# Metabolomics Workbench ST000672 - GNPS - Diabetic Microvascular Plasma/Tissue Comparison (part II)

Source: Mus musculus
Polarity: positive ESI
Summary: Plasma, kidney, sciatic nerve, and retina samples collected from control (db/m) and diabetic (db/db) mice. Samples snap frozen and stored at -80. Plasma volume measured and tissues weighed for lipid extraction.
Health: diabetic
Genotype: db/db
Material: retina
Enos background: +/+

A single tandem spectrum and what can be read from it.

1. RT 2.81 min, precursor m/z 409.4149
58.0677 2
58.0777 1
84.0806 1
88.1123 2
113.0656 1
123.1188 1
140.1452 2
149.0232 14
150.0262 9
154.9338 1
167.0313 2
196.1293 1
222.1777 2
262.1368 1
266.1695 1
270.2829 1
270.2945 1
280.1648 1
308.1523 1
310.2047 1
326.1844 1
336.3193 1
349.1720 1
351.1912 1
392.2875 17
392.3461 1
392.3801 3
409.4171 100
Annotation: By mass alone: 88.1123 C5H14N+, 84.0806 C5H10N+. No formula scored well. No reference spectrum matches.
